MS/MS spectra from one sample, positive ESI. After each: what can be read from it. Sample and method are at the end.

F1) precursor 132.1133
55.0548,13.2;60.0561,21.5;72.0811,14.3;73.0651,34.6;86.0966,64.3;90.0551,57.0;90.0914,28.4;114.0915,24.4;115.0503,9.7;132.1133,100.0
Ion C5H14N3O+, likely [M+H]+ of C5H13N3O; structure open. Retention time: 0.3 min.

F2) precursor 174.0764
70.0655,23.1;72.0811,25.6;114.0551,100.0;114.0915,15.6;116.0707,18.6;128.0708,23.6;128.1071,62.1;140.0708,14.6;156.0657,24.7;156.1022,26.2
Losses from the precursor: H2O to 156.0657, CH2O2 to 128.0708, C2H4O2 to 114.0551. Ion C7H12NO4+, likely [M+H]+ of C7H11NO4; structure open. Estimated probability 0.83. Retention time: 0.3 min.

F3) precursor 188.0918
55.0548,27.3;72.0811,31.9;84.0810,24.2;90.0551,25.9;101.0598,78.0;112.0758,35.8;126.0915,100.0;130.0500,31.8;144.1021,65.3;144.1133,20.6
Losses from the precursor: CO2 to 144.1021. Ion C8H14NO4+, likely [M+H]+ of C8H13NO4; structure open. Estimated probability 0.82. Retention time: 0.3 min.

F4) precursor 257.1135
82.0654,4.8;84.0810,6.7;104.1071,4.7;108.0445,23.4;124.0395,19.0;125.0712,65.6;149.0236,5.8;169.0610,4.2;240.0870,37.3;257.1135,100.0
Losses from the precursor: NH3 to 240.0870, C5H8O4 to 125.0712. [M+H]+ of C11H16N2O5; best candidate, uncertain: 1-(beta-Ribofuranosyl)-1,4-dihydronicotinamide, NC(=O)C1=CN(C2OC(CO)C(O)C2O)C=CC1. Estimated probability 0.51. Retention time: 0.4 min.
Structure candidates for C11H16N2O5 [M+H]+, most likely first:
1-(beta-Ribofuranosyl)-1,4-dihydronicotinamide, NC(=O)C1=CN(C2OC(CO)C(O)C2O)C=CC1 (51%)
O=C(NC1OC(CO)C(O)C1O)C1=CN=CCC1 (4%)
other (45%)

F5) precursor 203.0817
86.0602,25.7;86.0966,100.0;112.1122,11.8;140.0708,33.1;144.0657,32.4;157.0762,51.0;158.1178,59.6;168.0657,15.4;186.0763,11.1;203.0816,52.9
Losses from the precursor: CH2O2 to 157.0762. The ion is C11H11N2O2+. This ion alone may not settle the call. Much of the strong signal is not assigned to this ion. Retention time: 0.4 min.

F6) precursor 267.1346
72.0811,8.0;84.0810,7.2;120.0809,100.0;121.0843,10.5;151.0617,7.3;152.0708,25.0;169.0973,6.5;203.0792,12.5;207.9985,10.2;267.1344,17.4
Ion formula probably C13H19N2O4+. Likely class: Carboxylic acids and derivatives. Estimated probability 0.55. Retention time: 0.5 min.

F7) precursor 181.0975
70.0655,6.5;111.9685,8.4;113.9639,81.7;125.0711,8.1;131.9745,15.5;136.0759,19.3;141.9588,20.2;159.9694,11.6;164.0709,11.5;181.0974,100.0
Losses from the precursor: NH3 to 164.0709, CH3NO to 136.0759. Ion formula probably C9H13N2O2+. Possibly formed in the source. Retention time: 0.5 min.

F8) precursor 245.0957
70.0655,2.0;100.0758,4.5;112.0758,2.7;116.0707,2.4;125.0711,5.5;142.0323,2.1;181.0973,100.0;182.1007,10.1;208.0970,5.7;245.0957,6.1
[M+H]+ of C10H16N2O3S; a weak lead is Cyclo(L-Pro-OMet), C[S+]([O-])CCC1NC(=O)C2CCCN2C1=O or something close to it. Likely class: Carboxylic acids and derivatives. Estimated probability 0.61. Retention time: 0.5 min.
Structure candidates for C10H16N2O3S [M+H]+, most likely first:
Cyclo(L-Pro-OMet), C[S+]([O-])CCC1NC(=O)C2CCCN2C1=O (61%)
other (39%)

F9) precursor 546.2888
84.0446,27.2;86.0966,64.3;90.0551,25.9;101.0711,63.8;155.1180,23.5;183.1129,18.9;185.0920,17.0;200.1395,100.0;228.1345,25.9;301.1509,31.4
Ion C22H40N7O9+, likely [M+H]+ of C22H39N7O9; structure open. Estimated probability 0.89. Retention time: 0.6 min.

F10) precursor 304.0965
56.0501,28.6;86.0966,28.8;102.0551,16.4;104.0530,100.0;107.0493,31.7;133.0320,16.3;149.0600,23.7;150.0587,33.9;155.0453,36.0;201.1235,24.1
Ion C11H18N3O5S+, likely [M+H]+ of C11H17N3O5S; structure open. Likely class: Carboxylic acids and derivatives. Estimated probability 0.79. Retention time: 0.6 min.

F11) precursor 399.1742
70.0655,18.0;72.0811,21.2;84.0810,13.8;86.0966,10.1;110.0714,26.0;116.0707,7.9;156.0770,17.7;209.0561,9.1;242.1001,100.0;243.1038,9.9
Ion C16H28N2NaO8+, likely [M+Na]+ of C16H28N2O8; structure open. Likely class: Carboxylic acids and derivatives. This ion alone may not settle the call. Estimated probability 0.83. Retention time: 0.6 min.

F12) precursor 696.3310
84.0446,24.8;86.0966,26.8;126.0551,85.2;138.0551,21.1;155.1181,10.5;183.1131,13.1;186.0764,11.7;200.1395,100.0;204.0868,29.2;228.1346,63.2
Ion C28H50N5O15+, likely [M+H]+ of C28H49N5O15; structure open. Estimated probability 0.76. Retention time: 0.6 min.
Structure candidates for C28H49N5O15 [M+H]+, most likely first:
CC(=O)NC1C(NC(=O)CC(N)C(=O)NC(CC(C)C)C(=O)NC(C(=O)O)C(C)OC2OC(C)C(O)C(O)C2O)OC(CO)C(O)C1O (in silico) (12%)
other (88%)

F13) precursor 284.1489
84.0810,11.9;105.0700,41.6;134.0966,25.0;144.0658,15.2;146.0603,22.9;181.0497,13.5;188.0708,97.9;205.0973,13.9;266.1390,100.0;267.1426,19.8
Losses from the precursor: H2O to 266.1390. Ion C14H22NO5+, likely [M+H]+ of C14H21NO5; structure open. Estimated probability 0.84. Retention time: 0.7 min.

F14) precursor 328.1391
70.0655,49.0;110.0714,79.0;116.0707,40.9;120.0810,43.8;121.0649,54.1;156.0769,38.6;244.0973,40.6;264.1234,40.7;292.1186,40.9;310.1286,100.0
Losses from the precursor: H2O to 310.1286, 2 H2O to 292.1186, CH2O2 + H2O to 264.1234. Ion formula probably C15H22NO7+. Estimated probability 0.86. Retention time: 0.7 min.

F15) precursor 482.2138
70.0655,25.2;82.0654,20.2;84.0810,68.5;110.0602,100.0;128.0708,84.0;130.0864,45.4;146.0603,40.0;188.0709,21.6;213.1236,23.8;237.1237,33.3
Small ions: 130.0864 C6H12NO2+, 128.0708 C6H10NO2+, 110.0602 C6H8NO+, 84.0810 C5H10N+, 70.0655 C4H8N+. Often a marker: 84.0810 (lysine or pipecolate immonium), 70.0655 (proline immonium); isomers are possible. Ranked ion formulas (unconfirmed): C22H32N3O9+ (90% of fragment height). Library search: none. Retention time: 1.0 min.

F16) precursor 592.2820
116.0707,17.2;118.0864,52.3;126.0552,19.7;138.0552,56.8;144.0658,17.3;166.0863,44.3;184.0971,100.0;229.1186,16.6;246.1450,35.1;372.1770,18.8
Small ions: 144.0658 C6H10NO3+, 138.0552 C7H8NO2+, 126.0552 C6H8NO2+, 118.0864 C5H12NO2+, 116.0707 C5H10NO2+. Formula: undetermined. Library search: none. Retention time: 1.1 min.

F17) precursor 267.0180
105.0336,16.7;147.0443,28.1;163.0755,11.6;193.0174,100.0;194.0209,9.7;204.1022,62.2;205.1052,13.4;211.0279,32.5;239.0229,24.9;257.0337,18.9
Losses from the precursor: CO to 239.0229, C2H2O3 to 193.0174. Formula: undetermined. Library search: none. Retention time: 1.1 min.

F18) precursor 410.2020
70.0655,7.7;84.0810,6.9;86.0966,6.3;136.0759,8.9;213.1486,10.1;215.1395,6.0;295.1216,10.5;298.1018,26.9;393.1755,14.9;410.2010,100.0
Losses from the precursor: NH3 to 393.1755, C12H20O10 to 86.0966. Small ions: 136.0759 C8H10NO+, 86.0966 C5H12N+, 84.0810 C5H10N+, 70.0655 C4H8N+. Often a marker: 136.0759 (tyrosine immonium), 86.0966 (leucine or isoleucine immonium), 84.0810 (lysine or pipecolate immonium); isomers are possible. Formula: undetermined. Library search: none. Retention time: 1.1 min.

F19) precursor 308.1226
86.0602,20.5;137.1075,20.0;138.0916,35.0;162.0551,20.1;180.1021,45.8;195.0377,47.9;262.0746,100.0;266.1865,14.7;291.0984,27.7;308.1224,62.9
Ion C12H19N3NaO5+, likely [M+Na]+ of C12H19N3O5; structure open. Likely class: Carboxylic acids and derivatives. This ion alone may not settle the call. Estimated probability 0.85. Retention time: 1.6 min.

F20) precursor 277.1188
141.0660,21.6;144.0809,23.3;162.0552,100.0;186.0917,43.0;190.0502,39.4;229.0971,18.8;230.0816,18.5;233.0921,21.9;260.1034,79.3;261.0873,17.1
Ion formula probably C14H17N2O4+. Estimated probability 0.55. Retention time: 1.7 min.

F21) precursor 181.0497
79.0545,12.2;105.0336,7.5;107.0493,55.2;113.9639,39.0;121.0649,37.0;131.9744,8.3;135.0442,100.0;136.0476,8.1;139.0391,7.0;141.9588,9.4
Losses from the precursor: CH2O2 to 135.0442, C2H2O3 to 107.0493. Ion C9H9O4+, likely [M+H]+ of C9H8O4; structure open. Estimated probability 0.83. Retention time: 1.8 min.
Structure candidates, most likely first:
Salvianic acid A, O=C(O)C(O)Cc1ccc(O)c(O)c1 as [M+H-H2O]+ (5%)
3-(3,4-dioxocyclohexa-1,5-dien-1-yl)propanoic acid, O=C(O)CCC1=CC(=O)C(=O)C=C1 as [M+H]+ (5%)
4-Hydroxyphenylpyruvate, O=C(O)C(=O)Cc1ccc(O)cc1 as [M+H]+ (3%)
O=C1CCC2(C=CC(=O)C3OC32)O1 as [M+H]+ (3%)
other (84%)

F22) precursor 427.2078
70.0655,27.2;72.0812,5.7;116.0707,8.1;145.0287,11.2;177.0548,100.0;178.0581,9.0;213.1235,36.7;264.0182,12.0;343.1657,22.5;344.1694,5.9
Ion C20H31N2O8+, likely [M+H]+ of C20H30N2O8; structure open. Estimated probability 0.87. Retention time: 1.8 min.
Structure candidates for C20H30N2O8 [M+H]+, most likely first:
COc1cc(C=CC(=O)NCCCCNCC(=O)C(O)C(O)C(O)CO)ccc1O (in silico) (21%)
other (79%)

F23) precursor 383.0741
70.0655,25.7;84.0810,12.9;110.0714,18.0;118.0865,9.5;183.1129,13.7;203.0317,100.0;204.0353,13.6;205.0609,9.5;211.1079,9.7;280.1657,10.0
Small ions: 118.0865 C5H12NO2+, 110.0714 C5H8N3+, 84.0810 C5H10N+, 70.0655 C4H8N+. Often a marker: 110.0714 (histidine immonium), 70.0655 (proline immonium); isomers are possible. Formula: undetermined. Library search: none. Retention time: 1.8 min.

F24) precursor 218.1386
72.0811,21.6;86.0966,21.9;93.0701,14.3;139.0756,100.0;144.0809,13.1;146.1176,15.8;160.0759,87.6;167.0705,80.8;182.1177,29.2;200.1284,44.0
Losses from the precursor: H2O to 200.1284, 2 H2O to 182.1177, C5H8O4 to 86.0966, C6H10O4 to 72.0811. The ion is C10H20NO4+. A better scan would help confirm this. Estimated probability 0.91. Retention time: 1.9 min.

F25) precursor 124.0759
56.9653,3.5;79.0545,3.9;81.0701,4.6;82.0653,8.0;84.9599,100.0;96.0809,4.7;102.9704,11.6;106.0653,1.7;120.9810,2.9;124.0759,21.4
Ion formula probably C7H10NO+. Much of the strong signal is not assigned to this ion. Retention time: 2.1 min.

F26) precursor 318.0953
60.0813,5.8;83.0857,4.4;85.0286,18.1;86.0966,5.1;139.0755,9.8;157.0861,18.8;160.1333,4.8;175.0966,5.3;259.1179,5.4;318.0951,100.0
Small ions: 157.0861 C8H13O3+, 139.0755 C8H11O2+, 86.0966 C5H12N+, 85.0286 C4H5O2+, 60.0813 C3H10N+. Often a marker: 86.0966 (leucine or isoleucine immonium), 85.0286 (the acylcarnitine marker); isomers are possible. Ranked ion formulas (unconfirmed): C11H21KNO7+ (80% of fragment height); C14H17NNaO6+ (82% of fragment height). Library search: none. Retention time: 2.1 min.

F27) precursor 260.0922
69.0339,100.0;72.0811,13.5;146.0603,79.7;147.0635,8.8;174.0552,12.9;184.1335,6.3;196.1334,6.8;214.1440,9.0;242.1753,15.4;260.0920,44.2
Ion formula probably C14H14NO4+. Estimated probability 0.57. Retention time: 2.1 min.

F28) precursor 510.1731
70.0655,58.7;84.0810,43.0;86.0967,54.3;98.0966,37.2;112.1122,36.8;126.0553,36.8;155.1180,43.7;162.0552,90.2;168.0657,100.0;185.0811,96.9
Small ions: 168.0657 C8H10NO3+, 155.1180 C8H15N2O+, 86.0967 C5H12N+, 84.0810 C5H10N+, 70.0655 C4H8N+. Often a marker: 86.0967 (leucine or isoleucine immonium), 84.0810 (lysine or pipecolate immonium), 70.0655 (proline immonium); isomers are possible. Ranked ion formulas (unconfirmed): C22H28N3O11+ (100% of fragment height). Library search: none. Retention time: 2.2 min.

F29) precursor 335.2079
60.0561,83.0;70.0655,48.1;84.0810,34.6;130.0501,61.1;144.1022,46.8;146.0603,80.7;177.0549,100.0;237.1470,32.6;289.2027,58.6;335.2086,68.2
Losses from the precursor: CH2O2 to 289.2027. Small ions: 144.1022 C7H14NO2+, 130.0501 C5H8NO3+, 84.0810 C5H10N+, 70.0655 C4H8N+. Often a marker: 84.0810 (lysine or pipecolate immonium), 70.0655 (proline immonium); isomers are possible. Ranked ion formulas (unconfirmed): C17H27N4O3+ (100% of fragment height). Top candidate: [M+H]+ of C17H26N4O3. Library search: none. Retention time: 2.2 min.

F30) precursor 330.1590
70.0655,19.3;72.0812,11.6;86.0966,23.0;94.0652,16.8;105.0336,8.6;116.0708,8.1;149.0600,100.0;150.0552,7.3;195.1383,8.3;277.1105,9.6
Small ions: 116.0708 C5H10NO2+, 94.0652 C6H8N+, 86.0966 C5H12N+, 72.0812 C4H10N+, 70.0655 C4H8N+. Often a marker: 86.0966 (leucine or isoleucine immonium), 70.0655 (proline immonium); isomers are possible. Formula: undetermined. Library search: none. Retention time: 2.2 min.

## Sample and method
Species: Mus musculus
Acquired on: Q Exactive
Study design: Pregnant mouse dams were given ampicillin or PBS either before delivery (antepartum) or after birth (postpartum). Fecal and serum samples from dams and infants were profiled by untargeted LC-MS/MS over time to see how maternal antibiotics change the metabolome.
Material: feces
Method: C18 positive mode DDA Q Exactive
Title: Maternal Infant Mouse Antibiotics
Tags: antibiotics, milk
MassIVE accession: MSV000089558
